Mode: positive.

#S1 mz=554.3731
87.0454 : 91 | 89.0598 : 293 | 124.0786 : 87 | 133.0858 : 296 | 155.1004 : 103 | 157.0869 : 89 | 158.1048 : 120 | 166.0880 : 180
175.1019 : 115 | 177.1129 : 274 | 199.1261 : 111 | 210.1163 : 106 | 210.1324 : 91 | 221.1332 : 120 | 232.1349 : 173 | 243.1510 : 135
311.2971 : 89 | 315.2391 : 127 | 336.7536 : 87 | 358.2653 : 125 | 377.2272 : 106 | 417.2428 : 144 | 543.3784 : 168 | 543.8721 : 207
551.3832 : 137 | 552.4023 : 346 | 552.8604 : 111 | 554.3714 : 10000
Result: Fragments with one fitting formula: 133.0858 C6H13O3+, 89.0598 C4H9O2+. Eluted at 8.1 min.

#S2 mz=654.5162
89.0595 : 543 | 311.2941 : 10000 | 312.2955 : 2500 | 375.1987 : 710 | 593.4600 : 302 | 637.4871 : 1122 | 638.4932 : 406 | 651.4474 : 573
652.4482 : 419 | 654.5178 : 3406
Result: Ion formula probably C34H72NO10+. This ion alone may not settle the call. Confidence 0.64. Eluted at 7.9 min.
Assigned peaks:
  311.2941: C20H39O2+
  637.4871: C34H69O10+ loss of NH3
  654.5178: C34H72NO10+ precursor

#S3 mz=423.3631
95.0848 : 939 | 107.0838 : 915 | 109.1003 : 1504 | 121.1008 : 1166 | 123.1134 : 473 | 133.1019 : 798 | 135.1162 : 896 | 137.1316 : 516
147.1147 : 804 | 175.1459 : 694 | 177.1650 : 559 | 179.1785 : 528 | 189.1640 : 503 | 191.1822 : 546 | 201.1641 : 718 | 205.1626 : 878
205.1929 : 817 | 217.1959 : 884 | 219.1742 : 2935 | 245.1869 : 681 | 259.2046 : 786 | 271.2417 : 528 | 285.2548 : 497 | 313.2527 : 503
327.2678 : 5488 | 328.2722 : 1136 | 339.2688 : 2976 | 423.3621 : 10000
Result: C30H47O+; most likely C30H46O as [M+H]+. No structure assigned. Confidence 0.83. Eluted at 8.2 min.
Assigned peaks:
  95.0848: C7H11+
  109.1003: C8H13+
  121.1008: C9H13+
  133.1019: C10H13+
  135.1162: C10H15+
  137.1316: C10H17+
  179.1785: C13H23+
  189.1640: C14H21+
  201.1641: C15H21+
  219.1742: C15H23O+
  259.2046: C18H27O+
  271.2417: C20H31+
  313.2527: C22H33O+
  327.2678: C23H35O+ loss of C7H12
  339.2688: C24H35O+ loss of C6H12
  423.3621: C30H47O+ precursor

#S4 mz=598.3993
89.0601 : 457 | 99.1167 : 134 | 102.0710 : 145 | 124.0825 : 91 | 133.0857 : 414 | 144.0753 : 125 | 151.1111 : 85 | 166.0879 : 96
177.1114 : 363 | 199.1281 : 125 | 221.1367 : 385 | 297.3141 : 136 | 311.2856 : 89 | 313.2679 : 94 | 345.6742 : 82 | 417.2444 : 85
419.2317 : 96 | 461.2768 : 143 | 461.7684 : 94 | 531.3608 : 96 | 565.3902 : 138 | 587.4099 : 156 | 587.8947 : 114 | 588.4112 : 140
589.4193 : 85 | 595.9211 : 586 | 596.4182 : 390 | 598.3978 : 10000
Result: Fragments with one fitting formula: 133.0857 C6H13O3+, 99.1167 C7H15+, 89.0601 C4H9O2+. Eluted at 8.0 min.

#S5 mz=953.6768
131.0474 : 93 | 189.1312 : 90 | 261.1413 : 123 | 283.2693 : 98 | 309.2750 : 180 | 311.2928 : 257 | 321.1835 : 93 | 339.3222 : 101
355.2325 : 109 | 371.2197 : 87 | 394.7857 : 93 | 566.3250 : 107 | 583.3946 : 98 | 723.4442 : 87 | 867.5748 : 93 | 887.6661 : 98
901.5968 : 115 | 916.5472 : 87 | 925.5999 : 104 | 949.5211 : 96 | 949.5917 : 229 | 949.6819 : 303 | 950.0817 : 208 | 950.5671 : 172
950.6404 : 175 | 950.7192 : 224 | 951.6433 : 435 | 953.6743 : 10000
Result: Ion formula probably C48H98NaO16+. This ion alone may not settle the call. Eluted at 8.1 min.

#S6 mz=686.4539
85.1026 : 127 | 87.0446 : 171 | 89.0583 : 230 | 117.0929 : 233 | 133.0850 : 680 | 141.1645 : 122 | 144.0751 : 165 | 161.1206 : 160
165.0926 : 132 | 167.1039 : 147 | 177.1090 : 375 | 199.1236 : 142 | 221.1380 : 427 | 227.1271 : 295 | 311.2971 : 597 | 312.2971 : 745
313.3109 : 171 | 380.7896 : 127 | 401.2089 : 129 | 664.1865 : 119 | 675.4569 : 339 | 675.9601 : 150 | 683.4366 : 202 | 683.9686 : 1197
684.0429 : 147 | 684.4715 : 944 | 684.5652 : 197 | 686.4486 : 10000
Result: Fragments with one fitting formula: 87.0446 C4H7O2+. Eluted at 7.9 min.

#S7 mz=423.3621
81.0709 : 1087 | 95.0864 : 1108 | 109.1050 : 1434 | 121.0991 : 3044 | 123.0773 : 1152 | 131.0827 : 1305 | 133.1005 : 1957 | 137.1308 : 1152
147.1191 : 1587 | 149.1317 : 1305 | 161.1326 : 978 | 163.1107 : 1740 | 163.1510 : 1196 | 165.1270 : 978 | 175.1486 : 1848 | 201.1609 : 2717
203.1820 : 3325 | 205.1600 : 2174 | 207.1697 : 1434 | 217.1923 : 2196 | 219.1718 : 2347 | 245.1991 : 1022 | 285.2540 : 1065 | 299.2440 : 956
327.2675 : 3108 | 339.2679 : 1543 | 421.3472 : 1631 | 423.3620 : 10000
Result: Ion formula probably C30H47O+. Eluted at 8.1 min.

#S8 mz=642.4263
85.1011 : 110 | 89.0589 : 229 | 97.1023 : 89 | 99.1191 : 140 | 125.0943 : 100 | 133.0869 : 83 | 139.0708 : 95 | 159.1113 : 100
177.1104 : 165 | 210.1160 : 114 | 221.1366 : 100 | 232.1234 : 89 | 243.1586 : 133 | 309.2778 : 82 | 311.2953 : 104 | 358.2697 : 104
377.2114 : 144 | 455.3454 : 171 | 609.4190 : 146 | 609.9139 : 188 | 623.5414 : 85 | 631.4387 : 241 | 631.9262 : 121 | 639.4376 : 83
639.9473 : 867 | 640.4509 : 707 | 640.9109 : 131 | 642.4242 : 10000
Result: Fragments with one fitting formula: 89.0589 C4H9O2+, 85.1011 C6H13+. Eluted at 8.0 min.

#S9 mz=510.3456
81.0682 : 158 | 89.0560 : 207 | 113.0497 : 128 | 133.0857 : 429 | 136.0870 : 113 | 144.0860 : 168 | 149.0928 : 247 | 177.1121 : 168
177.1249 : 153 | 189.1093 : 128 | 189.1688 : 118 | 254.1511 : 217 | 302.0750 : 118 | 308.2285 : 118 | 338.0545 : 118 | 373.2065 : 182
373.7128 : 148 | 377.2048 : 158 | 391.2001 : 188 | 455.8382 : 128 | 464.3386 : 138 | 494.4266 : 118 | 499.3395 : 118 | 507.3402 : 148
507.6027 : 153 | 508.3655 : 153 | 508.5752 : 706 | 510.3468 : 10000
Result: Ion formula probably C25H54NO5P2+. A better scan would help confirm this. Eluted at 8.1 min.

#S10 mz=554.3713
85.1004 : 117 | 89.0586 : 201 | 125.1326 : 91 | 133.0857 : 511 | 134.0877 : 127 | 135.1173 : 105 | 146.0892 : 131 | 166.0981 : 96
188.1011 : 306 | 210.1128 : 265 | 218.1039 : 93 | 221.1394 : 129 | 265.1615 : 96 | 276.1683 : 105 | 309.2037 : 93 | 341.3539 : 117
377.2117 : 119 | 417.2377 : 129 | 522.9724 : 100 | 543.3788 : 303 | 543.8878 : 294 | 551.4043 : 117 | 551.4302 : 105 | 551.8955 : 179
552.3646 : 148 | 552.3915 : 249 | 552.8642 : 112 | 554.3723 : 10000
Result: Fragments with one fitting formula: 135.1173 C10H15+, 133.0857 C6H13O3+, 125.1326 C9H17+, 85.1004 C6H13+. Eluted at 8.0 min.

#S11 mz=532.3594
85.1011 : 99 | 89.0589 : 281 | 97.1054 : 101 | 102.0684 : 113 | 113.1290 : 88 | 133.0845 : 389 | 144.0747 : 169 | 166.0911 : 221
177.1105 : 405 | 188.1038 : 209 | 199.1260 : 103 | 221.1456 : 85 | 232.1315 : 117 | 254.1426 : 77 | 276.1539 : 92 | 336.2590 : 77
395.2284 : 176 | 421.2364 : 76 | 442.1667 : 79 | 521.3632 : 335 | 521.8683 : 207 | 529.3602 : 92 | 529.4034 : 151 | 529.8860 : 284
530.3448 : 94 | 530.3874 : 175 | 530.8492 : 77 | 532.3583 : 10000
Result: Fragments with one fitting formula: 89.0589 C4H9O2+, 85.1011 C6H13+. Eluted at 8.1 min.

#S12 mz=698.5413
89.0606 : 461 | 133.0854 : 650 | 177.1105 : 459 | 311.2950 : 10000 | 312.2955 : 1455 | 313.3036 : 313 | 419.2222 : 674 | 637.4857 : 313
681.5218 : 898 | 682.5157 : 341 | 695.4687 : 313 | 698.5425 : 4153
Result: Ion formula probably C36H76NO11+. This ion alone may not settle the call. Confidence 0.79. Eluted at 7.9 min.
Assigned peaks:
  133.0854: C6H13O3+
  311.2950: C20H39O2+
  698.5425: C36H76NO11+ precursor

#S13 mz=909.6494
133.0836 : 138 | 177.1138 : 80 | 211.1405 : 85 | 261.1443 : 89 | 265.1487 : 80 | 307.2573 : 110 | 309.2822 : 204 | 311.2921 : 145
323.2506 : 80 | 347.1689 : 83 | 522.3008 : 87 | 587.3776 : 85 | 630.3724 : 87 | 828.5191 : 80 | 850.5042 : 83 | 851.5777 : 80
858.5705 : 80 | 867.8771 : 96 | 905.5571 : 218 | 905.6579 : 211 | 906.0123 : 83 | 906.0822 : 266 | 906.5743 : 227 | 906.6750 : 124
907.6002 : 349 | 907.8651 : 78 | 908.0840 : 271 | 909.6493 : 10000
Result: Ion formula probably C46H94NaO15+. This ion alone may not settle the call. Eluted at 8.1 min.

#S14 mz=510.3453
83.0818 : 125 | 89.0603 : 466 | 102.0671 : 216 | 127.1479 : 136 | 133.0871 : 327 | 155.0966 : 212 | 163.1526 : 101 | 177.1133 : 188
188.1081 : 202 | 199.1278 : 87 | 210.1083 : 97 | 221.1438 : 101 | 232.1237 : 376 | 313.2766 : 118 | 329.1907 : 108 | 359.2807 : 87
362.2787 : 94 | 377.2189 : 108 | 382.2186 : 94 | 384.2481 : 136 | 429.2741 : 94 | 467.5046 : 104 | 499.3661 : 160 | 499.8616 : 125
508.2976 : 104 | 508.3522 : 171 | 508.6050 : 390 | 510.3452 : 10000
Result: Ion formula probably C25H54NO5P2+. A better scan would help confirm this. Eluted at 8.1 min.

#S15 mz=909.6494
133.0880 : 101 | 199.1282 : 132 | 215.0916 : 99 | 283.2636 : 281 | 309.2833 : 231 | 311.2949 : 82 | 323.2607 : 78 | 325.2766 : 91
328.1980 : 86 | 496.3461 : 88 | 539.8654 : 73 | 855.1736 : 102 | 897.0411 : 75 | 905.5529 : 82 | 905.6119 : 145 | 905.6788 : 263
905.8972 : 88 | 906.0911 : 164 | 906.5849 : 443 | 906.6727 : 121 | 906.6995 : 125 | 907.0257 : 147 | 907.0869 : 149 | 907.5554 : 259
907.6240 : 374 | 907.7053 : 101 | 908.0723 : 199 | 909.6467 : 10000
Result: Ion formula probably C46H94NaO15+. This ion alone may not settle the call. Eluted at 8.1 min.

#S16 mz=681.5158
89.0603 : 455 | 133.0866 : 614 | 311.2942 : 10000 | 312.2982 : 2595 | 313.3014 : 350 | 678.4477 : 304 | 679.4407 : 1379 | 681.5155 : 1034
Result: C36H73O11+; most likely C36H72O11 as [M+H]+. No structure assigned. A better scan would help confirm this. Confidence 0.77. Eluted at 7.9 min.
Assigned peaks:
  89.0603: C4H9O2+
  133.0866: C6H13O3+
  311.2942: C20H39O2+
  681.5155: C36H73O11+ precursor
Chance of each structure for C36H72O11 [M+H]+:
  CCCCCCCCCCCCCCCCCC(=O)OCCOCCOCCOCCOCCOCCOCCOCCOCCO 0.28
  none of these 0.72

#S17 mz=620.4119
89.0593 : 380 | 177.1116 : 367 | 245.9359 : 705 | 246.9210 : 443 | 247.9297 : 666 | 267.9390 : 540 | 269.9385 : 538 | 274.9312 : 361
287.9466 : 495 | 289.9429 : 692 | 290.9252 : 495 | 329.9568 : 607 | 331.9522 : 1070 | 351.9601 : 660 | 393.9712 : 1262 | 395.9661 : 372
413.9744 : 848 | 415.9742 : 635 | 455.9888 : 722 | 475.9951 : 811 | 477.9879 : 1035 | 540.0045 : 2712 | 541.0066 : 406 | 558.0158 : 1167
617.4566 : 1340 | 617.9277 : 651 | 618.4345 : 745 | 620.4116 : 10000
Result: Fragments with one fitting formula: 89.0593 C4H9O2+. Eluted at 8.0 min.

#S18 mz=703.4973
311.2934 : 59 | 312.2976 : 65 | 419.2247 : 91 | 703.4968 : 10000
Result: [M+Na]+ of C36H72O11; a weak lead is CCCCCCCCCCCCCCCCCC(=O)OCCOCCOCCOCCOCCOCCOCCOCCOCCO or something close to it. Confidence 0.51. Eluted at 7.9 min.
Assigned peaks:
  311.2934: C20H39O2+
  419.2247: C18H36NaO9+
  703.4968: C36H72NaO11+ precursor
Chance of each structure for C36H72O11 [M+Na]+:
  CCCCCCCCCCCCCCCCCC(=O)OCCOCCOCCOCCOCCOCCOCCOCCOCCO 0.51
  none of these 0.49

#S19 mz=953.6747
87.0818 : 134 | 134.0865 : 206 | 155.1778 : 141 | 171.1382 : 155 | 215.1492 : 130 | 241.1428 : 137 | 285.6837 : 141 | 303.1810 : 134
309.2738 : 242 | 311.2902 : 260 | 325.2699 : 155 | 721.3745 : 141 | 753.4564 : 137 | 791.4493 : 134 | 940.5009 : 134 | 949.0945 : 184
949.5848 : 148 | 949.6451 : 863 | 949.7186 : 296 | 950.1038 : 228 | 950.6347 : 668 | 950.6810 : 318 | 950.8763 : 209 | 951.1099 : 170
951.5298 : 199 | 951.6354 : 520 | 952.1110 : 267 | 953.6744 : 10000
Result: The ion is C48H98NaO16+. This ion alone may not settle the call. Eluted at 8.1 min.
